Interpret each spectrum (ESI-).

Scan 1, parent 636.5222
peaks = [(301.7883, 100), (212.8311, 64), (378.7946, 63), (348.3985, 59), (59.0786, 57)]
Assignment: Reads as inorganic or metal-containing ion. Observed at 7.3 min. Energy setting: 40.

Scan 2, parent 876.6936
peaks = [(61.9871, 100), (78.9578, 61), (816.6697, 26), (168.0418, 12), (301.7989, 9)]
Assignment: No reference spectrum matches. No formula scored well. Precursor loses C2H4O2 to 816.6697. Observed at 7.6 min. Energy setting: 40.

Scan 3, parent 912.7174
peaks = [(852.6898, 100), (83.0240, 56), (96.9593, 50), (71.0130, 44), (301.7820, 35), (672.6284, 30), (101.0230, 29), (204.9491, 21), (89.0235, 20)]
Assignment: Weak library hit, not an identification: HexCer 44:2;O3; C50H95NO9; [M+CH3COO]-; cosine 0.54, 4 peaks. No formula scored well. Observed at 7.8 min. Energy setting: 40.

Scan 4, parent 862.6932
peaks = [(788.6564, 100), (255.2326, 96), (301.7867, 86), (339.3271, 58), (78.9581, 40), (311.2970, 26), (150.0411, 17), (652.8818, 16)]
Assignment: Composition C48H97NO9P-; not identified further. Observed at 8.2 min. Energy setting: 40.

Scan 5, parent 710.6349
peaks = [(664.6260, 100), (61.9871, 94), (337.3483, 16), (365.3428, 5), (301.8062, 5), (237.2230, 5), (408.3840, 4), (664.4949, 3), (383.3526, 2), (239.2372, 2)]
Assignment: Composition C43H84NO6-; not identified further. Observed at 8.3 min. Energy setting: 40.

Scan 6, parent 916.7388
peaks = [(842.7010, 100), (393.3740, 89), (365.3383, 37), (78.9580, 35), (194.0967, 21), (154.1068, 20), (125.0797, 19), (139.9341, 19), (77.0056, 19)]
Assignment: Ion formula probably C52H103NO9P-. Observed at 8.8 min. Energy setting: 40.
Peaks: 842.7010: C49H97NO7P- (C3H6O2 lost); 393.3740: C26H49O2-; 194.0967: C14H12N-; 78.9580: O3P-

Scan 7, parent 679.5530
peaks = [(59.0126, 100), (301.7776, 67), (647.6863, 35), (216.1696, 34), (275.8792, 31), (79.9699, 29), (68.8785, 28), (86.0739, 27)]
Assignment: Ion formula probably C41H75O7-. Much of the strong signal is not assigned to this ion. Observed at 10.0 min. Energy setting: 40.

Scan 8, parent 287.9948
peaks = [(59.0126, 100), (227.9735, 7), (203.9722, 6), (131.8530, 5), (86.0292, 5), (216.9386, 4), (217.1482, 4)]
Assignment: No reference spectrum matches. Formula candidates: C8H8N3O5P2- 0.26. Observed at 10.1 min. Energy setting: 40.

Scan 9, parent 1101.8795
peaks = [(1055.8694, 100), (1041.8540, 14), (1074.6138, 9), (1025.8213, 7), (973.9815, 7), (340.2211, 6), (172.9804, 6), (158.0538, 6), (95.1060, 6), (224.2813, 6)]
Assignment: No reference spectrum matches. No formula scored well. Precursor loses CH2O2 to 1055.8694, C2H4O2 to 1041.8540. Observed at 12.1 min. Energy setting: 40.

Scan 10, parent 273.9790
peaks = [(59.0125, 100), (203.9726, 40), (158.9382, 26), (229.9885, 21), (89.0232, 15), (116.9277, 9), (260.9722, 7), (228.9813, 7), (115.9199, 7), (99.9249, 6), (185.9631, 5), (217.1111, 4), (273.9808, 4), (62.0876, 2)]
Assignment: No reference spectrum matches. Formula candidates: C7H6N3O5P2- 0.26. Precursor loses CO2 to 229.9885. Observed at 12.7 min. Energy setting: 40.

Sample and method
Source: Homo sapiens
Instrument: Thermo Q Exactive HF hybrid Orbitrap
Preparation in this study: Cells washed in PBS, scraped, extracted in ice-cold methanol with internal lipid standards; HILIC metabolomics and lipidomics on Q Exactive HF, positive and negative mode separately, full MS-ddMS2.
Sample metadata: strain: A549; material: A549 cells; treatment: mock infection (DMEM only); time: 4 days
Study: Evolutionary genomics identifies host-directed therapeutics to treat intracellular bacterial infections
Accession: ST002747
